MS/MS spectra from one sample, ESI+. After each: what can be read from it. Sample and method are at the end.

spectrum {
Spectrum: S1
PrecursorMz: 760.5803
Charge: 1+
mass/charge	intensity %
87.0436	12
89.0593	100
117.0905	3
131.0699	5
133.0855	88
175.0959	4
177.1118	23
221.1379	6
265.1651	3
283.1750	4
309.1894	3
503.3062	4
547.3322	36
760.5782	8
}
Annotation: Likely formula C38H78O13 ([M+NH4]+, ion C38H82NO13+). Likely class: Organooxygen compounds. Confidence 0.81. Retention time: 751 s.
Peak assignments: 760.5782: C38H82NO13+ (precursor); 547.3322: C24H51O13+; 283.1750: C12H27O7+; 221.1379: C10H21O5+; 177.1118: C8H17O4+; 131.0699: C6H11O3+; 89.0593: C4H9O2+; 87.0436: C4H7O2+
Ranked candidates for C38H78O13 [M+NH4]+: CCCCCCCCCCCCCCOCCOCCOCCOCCOCCOCCOCCOCCOCCOCCOCCOCCO (0.36); CCCCCCCCCCCCC(C)OCCOCCOCCOCCOCCOCCOCCOCCOCCOCCOCCOCCO (in silico) (0.03); other (0.61)

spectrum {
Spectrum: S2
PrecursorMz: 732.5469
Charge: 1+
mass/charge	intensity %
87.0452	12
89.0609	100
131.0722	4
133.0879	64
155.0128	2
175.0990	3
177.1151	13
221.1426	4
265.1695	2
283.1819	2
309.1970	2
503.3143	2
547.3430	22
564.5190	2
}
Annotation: Best ion formula, uncertain: C36H78NO13+. A better scan would help confirm this. Retention time: 779 s.

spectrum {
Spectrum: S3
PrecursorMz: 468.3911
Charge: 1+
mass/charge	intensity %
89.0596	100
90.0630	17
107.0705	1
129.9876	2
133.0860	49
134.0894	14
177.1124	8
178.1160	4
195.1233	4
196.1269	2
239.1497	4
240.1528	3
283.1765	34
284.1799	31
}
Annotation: Likely formula C24H50O7 ([M+NH4]+, ion C24H54NO7+). A better scan would help confirm this. Confidence 0.73. Retention time: 778 s.
Peak assignments: 195.1233: C8H19O5+
Ranked candidates for C24H50O7 [M+NH4]+: Hexaethylene glycol monododecyl ether, CCCCCCCCCCCCOCCOCCOCCOCCOCCOCCO (0.27); CCCCCCCCCCC(C)OCCOCCOCCOCCOCCOCCO (in silico) (0.03); other (0.70)

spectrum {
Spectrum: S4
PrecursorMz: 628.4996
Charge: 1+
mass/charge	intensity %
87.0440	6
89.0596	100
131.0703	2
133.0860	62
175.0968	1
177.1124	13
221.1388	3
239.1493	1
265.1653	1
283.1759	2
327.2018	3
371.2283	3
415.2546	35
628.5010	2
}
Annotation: Tentatively CCCCCCCCCCCCCCOCCOCCOCCOCCOCCOCCOCCOCCOCCO or a related isomer (C32H66O10, [M+NH4]+). Confidence 0.66. Retention time: 778 s.
Peak assignments: 628.5010: C32H70NO10+ (precursor); 415.2546: C18H39O10+; 177.1124: C8H17O4+; 89.0596: C4H9O2+; 87.0440: C4H7O2+
Ranked candidates for C32H66O10 [M+NH4]+: CCCCCCCCCCCCCCOCCOCCOCCOCCOCCOCCOCCOCCOCCO (0.66); other (0.34)

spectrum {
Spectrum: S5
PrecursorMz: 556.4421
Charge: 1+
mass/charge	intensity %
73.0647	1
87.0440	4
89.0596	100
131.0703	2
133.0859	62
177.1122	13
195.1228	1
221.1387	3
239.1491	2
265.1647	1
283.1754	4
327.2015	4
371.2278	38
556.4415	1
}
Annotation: [M+NH4]+ of C28H58O9; probably Octaethylene glycol monododecyl ether, CCCCCCCCCCCCOCCOCCOCCOCCOCCOCCOCCOCCO or a near isomer. Confidence 0.71. Retention time: 756 s.
Peak assignments: 556.4415: C28H62NO9+ (precursor); 371.2278: C16H35O9+; 177.1122: C8H17O4+; 89.0596: C4H9O2+; 87.0440: C4H7O2+
Ranked candidates for C28H58O9 [M+NH4]+: Octaethylene glycol monododecyl ether, CCCCCCCCCCCCOCCOCCOCCOCCOCCOCCOCCOCCO (0.71); other (0.29)

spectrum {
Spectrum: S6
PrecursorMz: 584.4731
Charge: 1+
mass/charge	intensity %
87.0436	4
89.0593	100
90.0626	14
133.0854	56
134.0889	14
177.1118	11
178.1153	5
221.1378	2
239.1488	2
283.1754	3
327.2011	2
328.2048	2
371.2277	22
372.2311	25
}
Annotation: Tentatively CCCCCCCCCCCCCCOCCOCCOCCOCCOCCOCCOCCOCCO or a related isomer (C30H62O9, [M+NH4]+). Likely class: Organooxygen compounds. Confidence 0.58. Retention time: 774 s.
Peak assignments: 371.2277: C16H35O9+; 177.1118: C8H17O4+; 89.0593: C4H9O2+; 87.0436: C4H7O2+
Ranked candidates for C30H62O9 [M+NH4]+: CCCCCCCCCCCCCCOCCOCCOCCOCCOCCOCCOCCOCCO (0.58); other (0.42)

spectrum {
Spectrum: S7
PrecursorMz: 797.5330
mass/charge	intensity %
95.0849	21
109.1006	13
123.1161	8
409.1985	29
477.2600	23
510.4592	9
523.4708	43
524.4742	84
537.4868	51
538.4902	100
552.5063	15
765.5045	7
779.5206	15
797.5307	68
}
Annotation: Best ion formula, uncertain: C42H79NaO10P+. A better scan would help confirm this. Retention time: 758 s.

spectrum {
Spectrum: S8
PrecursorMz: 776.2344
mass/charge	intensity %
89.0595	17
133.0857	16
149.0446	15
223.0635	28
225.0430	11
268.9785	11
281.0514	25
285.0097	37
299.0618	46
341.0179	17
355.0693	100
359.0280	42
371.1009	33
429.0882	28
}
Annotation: Fragments with one fitting formula: 89.0595 C4H9O2+. Often a marker: 89.0595 (polyethylene glycol unit); isomers are possible. Retention time: 770 s.

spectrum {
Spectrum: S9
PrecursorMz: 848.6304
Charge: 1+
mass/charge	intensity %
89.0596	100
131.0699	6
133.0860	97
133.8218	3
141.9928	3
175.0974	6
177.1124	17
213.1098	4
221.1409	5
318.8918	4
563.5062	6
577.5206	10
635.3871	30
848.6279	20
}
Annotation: Best ion formula, uncertain: C42H90NO15+. Confidence 0.58. Retention time: 763 s.
Peak assignments: 848.6279: C42H90NO15+ (precursor); 635.3871: C28H59O15+; 177.1124: C8H17O4+; 131.0699: C6H11O3+; 89.0596: C4H9O2+
Ranked candidates for C42H86O15 [M+NH4]+: CCCCCCCCCCCCCCOCCOCCOCCOCCOCCOCCOCCOCCOCCOCCOCCOCCOCCOCCO (0.46); other (0.54)

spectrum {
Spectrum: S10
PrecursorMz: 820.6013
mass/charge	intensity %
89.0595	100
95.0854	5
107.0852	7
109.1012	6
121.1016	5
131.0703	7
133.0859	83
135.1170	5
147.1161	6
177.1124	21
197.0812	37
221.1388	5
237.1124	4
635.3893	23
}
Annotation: Fragments with one fitting formula: 147.1161 C11H15+, 131.0703 C6H11O3+, 121.1016 C9H13+, 109.1012 C8H13+, 107.0852 C8H11+, 89.0595 C4H9O2+. Often a marker: 89.0595 (polyethylene glycol unit); isomers are possible. Retention time: 767 s.

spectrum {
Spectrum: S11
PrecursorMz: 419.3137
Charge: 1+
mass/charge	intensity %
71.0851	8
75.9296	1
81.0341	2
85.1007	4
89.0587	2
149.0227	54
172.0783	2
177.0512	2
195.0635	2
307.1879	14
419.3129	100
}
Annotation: Best ion formula, uncertain: C24H44NaO4+. Retention time: 762 s.

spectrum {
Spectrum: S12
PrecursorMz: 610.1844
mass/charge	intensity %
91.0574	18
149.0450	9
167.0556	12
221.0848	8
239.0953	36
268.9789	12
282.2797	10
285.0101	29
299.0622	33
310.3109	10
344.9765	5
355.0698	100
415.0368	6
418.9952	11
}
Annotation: Reads as siloxane background ion. Confidence 0.95. Retention time: 754 s.

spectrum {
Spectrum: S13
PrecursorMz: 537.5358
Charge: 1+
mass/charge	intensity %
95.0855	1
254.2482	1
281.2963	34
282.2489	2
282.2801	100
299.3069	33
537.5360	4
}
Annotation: [M+H]+ of C34H68N2O2; probably N-[2-(hexadecanoylamino)ethyl]hexadecanamide, CCCCCCCCCCCCCCCC(=O)NCCNC(=O)CCCCCCCCCCCCCCC or a near isomer. Likely class: Fatty Acyls. Confidence 0.73. Retention time: 760 s.
Peak assignments: 537.5360: C34H69N2O2+ (precursor); 282.2801: C18H36NO+
Ranked candidates for C34H68N2O2 [M+H]+: N-[2-(hexadecanoylamino)ethyl]hexadecanamide, CCCCCCCCCCCCCCCC(=O)NCCNC(=O)CCCCCCCCCCCCCCC (0.73); 2-hexyl-N-[2-(2-hexyldecanoylamino)ethyl]decanamide, CCCCCCCCC(CCCCCC)C(=O)NCCNC(=O)C(CCCCCC)CCCCCCCC (0.04); other (0.23)

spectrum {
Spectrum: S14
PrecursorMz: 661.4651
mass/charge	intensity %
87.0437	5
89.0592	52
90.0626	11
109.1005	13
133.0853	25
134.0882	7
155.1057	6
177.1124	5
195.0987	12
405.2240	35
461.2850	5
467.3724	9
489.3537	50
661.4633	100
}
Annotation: Likely formula C37H66O8 ([M+Na]+, ion C37H66NaO8+). A better scan would help confirm this. Confidence 0.88. Retention time: 763 s.
Peak assignments: 661.4633: C37H66NaO8+ (precursor); 489.3537: C28H50NaO5+; 461.2850: C25H42NaO6+; 405.2240: C21H34NaO6+; 195.0987: C9H16NaO3+; 155.1057: C9H15O2+; 109.1005: C8H13+; 87.0437: C4H7O2+

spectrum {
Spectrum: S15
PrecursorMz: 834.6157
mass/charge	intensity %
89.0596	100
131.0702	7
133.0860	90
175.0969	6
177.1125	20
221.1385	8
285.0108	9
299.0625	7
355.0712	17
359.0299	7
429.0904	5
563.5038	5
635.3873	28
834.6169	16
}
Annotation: Best ion formula, uncertain: C41H88NO15+. A better scan would help confirm this. Confidence 0.70. Retention time: 752 s.
Peak assignments: 834.6169: C41H88NO15+ (precursor); 355.0712: C8H19O15+; 221.1385: C10H21O5+; 177.1125: C8H17O4+; 175.0969: C8H15O4+; 131.0702: C6H11O3+; 89.0596: C4H9O2+
Ranked candidates for C41H84O15 [M+NH4]+: CCCCCCCCCCCCCOCCOCCOCCOCCOCCOCCOCCOCCOCCOCCOCCOCCOCCOCCO (0.29); other (0.71)

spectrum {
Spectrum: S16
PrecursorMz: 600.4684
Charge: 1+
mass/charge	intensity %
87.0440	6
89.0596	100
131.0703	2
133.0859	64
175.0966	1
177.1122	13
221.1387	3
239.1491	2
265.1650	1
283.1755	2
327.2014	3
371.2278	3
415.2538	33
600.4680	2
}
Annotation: [M+NH4]+ of C30H62O10; probably Polidocanol, CCCCCCCCCCCCOCCOCCOCCOCCOCCOCCOCCOCCOCCO or a near isomer. Likely class: Organooxygen compounds. Confidence 0.86. Retention time: 779 s.
Peak assignments: 600.4680: C30H66NO10+ (precursor); 415.2538: C18H39O10+; 177.1122: C8H17O4+; 89.0596: C4H9O2+; 87.0440: C4H7O2+
Ranked candidates for C30H62O10 [M+NH4]+: Polidocanol, CCCCCCCCCCCCOCCOCCOCCOCCOCCOCCOCCOCCOCCO (0.86); other (0.14)

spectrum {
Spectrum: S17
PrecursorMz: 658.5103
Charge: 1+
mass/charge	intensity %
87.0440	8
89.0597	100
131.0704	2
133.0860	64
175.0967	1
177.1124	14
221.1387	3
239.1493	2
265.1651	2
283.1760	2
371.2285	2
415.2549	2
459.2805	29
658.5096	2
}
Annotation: Likely formula C33H68O11 ([M+NH4]+, ion C33H72NO11+). Confidence 0.78. Retention time: 757 s.
Peak assignments: 658.5096: C33H72NO11+ (precursor); 459.2805: C20H43O11+; 177.1124: C8H17O4+; 89.0597: C4H9O2+; 87.0440: C4H7O2+
Ranked candidates for C33H68O11 [M+NH4]+: C13-Alcohol-10-ethoxylate, CCCCCCCCCCCCCOCCOCCOCCOCCOCCOCCOCCOCCOCCOCCO (0.23); CCCCCCCCCCCC(C)OCCOCCOCCOCCOCCOCCOCCOCCOCCOCCO (0.20); CC(C)CCCCCCCCCCOCCOCCOCCOCCOCCOCCOCCOCCOCCOCCO (0.05); other (0.52)

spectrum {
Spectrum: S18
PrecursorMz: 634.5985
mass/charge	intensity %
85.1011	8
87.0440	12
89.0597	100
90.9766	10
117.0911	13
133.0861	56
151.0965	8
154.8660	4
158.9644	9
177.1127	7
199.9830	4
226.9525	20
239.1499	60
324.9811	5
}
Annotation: Fragments with one fitting formula: 151.0965 C6H15O4+, 117.0911 C6H13O2+, 89.0597 C4H9O2+, 87.0440 C4H7O2+, 85.1011 C6H13+. Often a marker: 89.0597 (polyethylene glycol unit); isomers are possible. Retention time: 765 s.

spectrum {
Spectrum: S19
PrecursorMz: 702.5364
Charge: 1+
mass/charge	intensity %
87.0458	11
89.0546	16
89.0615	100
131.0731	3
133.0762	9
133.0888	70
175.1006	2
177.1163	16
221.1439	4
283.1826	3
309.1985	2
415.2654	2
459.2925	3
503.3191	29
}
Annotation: Best ion formula, uncertain: C35H76NO12+. Some main peaks are unassigned, so the spectrum may be mixed. Retention time: 778 s.

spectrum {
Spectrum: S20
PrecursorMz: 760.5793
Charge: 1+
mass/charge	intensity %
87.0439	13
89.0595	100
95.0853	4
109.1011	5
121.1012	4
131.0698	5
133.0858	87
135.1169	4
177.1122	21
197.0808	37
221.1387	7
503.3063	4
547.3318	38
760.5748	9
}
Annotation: Likely formula C38H78O13 ([M+NH4]+, ion C38H82NO13+). Confidence 0.79. Retention time: 772 s.
Peak assignments: 760.5748: C38H82NO13+ (precursor); 547.3318: C24H51O13+; 221.1387: C10H21O5+; 197.0808: C10H13O4+; 177.1122: C8H17O4+; 135.1169: C10H15+; 131.0698: C6H11O3+; 109.1011: C8H13+; 95.0853: C7H11+; 89.0595: C4H9O2+; 87.0439: C4H7O2+
Ranked candidates for C38H78O13 [M+NH4]+: CCCCCCCCCCCCCCOCCOCCOCCOCCOCCOCCOCCOCCOCCOCCOCCOCCO (0.36); CCCCCCCCCCCCC(C)OCCOCCOCCOCCOCCOCCOCCOCCOCCOCCOCCOCCO (in silico) (0.03); other (0.61)

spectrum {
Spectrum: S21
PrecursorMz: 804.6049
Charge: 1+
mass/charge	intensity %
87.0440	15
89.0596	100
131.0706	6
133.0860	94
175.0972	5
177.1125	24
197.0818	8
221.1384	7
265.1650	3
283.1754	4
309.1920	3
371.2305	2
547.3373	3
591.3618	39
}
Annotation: Best ion formula, uncertain: C40H86NO14+. Confidence 0.50. Retention time: 767 s.
Peak assignments: 283.1754: C12H27O7+; 221.1384: C10H21O5+; 177.1125: C8H17O4+; 175.0972: C8H15O4+; 131.0706: C6H11O3+; 89.0596: C4H9O2+; 87.0440: C4H7O2+
Ranked candidates for C40H82O14 [M+NH4]+: CCCCCCCCCCCCCCOCCOCCOCCOCCOCCOCCOCCOCCOCCOCCOCCOCCOCCO (0.42); other (0.58)

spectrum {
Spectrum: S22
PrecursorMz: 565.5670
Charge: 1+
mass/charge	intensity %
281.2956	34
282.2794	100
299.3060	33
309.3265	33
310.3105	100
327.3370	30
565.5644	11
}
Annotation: [M+H]+ of C36H72N2O2; probably N-[2-(hexadecanoylamino)ethyl]octadecanamide, CCCCCCCCCCCCCCCCCC(=O)NCCNC(=O)CCCCCCCCCCCCCCC or a near isomer. Likely class: Fatty Acyls. Confidence 0.73. Retention time: 767 s.
Peak assignments: 565.5644: C36H73N2O2+ (precursor); 327.3370: C20H43N2O+; 310.3105: C20H40NO+; 309.3265: C20H41N2+; 299.3060: C18H39N2O+; 282.2794: C18H36NO+; 281.2956: C18H37N2+
Ranked candidates for C36H72N2O2 [M+H]+: N-[2-(hexadecanoylamino)ethyl]octadecanamide, CCCCCCCCCCCCCCCCCC(=O)NCCNC(=O)CCCCCCCCCCCCCCC (0.73); other (0.27)

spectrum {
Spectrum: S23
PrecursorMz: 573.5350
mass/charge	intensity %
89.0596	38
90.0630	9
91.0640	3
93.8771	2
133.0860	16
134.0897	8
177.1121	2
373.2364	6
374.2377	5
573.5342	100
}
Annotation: Fragments with one fitting formula: 89.0596 C4H9O2+. Often a marker: 89.0596 (polyethylene glycol unit); isomers are possible. Retention time: 764 s.

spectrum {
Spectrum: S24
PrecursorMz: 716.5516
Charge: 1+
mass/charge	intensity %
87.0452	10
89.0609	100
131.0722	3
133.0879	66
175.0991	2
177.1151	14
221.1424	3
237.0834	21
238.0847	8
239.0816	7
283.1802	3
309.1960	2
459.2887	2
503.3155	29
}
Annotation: Best ion formula, uncertain: C36H78NO12+. A better scan would help confirm this. Retention time: 776 s.

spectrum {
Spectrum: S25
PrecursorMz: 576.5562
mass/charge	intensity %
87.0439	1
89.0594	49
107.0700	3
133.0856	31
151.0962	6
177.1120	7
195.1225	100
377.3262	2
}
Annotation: Likely formula C34H70O5 ([M+NH4]+, ion C34H74NO5+). Confidence 0.87. Retention time: 781 s.
Peak assignments: 195.1225: C8H19O5+; 151.0962: C6H15O4+
Ranked candidates for C34H70O5 [M+NH4]+: CCCCCCCCCCCCCCCCCCCCCCCCCCOCCOCCOCCOCCO (in silico) (0.17); CCCCCCCCCCCCCOCCOCCOCCOCCOCCCCCCCCCCCCC (0.07); other (0.76)

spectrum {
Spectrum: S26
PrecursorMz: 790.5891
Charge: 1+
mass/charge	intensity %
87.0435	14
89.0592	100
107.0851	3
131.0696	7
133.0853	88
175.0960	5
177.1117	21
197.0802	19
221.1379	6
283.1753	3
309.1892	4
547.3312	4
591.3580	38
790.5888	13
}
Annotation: Likely formula C39H80O14 ([M+NH4]+, ion C39H84NO14+). Confidence 0.76. Retention time: 772 s.
Peak assignments: 790.5888: C39H84NO14+ (precursor); 591.3580: C26H55O14+; 309.1892: C14H29O7+; 221.1379: C10H21O5+; 197.0802: C10H13O4+; 177.1117: C8H17O4+; 175.0960: C8H15O4+; 131.0696: C6H11O3+; 89.0592: C4H9O2+; 87.0435: C4H7O2+
Ranked candidates for C39H80O14 [M+NH4]+: CCCCCCCCCCCCCOCCOCCOCCOCCOCCOCCOCCOCCOCCOCCOCCOCCOCCO (0.30); CCCCCCCCCCCC(C)OCCOCCOCCOCCOCCOCCOCCOCCOCCOCCOCCOCCOCCO (in silico) (0.04); CC(C)CCCCCCCCCCOCCOCCOCCOCCOCCOCCOCCOCCOCCOCCOCCOCCOCCO (0.04); other (0.62)

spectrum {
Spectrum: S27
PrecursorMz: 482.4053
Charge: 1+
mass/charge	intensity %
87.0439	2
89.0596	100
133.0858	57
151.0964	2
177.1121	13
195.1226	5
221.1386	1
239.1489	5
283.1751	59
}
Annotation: Likely formula C25H52O7 ([M+NH4]+, ion C25H56NO7+). Confidence 0.89. Retention time: 770 s.
Peak assignments: 283.1751: C12H27O7+; 239.1489: C10H23O6+; 195.1226: C8H19O5+
Ranked candidates for C25H52O7 [M+NH4]+: CCCCCCCCCCCCCOCCOCCOCCOCCOCCOCCO (0.27); CCCCCCCCCCCC(C)OCCOCCOCCOCCOCCOCCO (in silico) (0.08); other (0.65)

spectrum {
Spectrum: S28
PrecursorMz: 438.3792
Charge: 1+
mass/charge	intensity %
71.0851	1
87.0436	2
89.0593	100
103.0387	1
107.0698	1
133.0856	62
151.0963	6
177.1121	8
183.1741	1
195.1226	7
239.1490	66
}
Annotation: Likely formula C23H48O6 ([M+NH4]+, ion C23H52NO6+). Confidence 0.89. Retention time: 776 s.
Peak assignments: 239.1490: C10H23O6+; 195.1226: C8H19O5+; 151.0963: C6H15O4+
Ranked candidates for C23H48O6 [M+NH4]+: 2-[2-[2-[2-(2-tridecoxyethoxy)ethoxy]ethoxy]ethoxy]ethanol, CCCCCCCCCCCCCOCCOCCOCCOCCOCCO (0.20); CCCCCCCCCCCC(C)OCCOCCOCCOCCOCCO (in silico) (0.11); other (0.69)

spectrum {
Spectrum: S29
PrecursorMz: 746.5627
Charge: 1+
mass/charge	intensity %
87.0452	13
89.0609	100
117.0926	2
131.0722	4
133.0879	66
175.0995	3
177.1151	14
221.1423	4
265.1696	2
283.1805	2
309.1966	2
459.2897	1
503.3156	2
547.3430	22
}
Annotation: Best ion formula, uncertain: C37H80NO13+. Retention time: 777 s.

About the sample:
Source: Burkholderia
MS platform: Orbitrap ID-X
Sample: method: Orbitrap ID-X LC-MS/MS; extract: methanol pellet extraction
Project: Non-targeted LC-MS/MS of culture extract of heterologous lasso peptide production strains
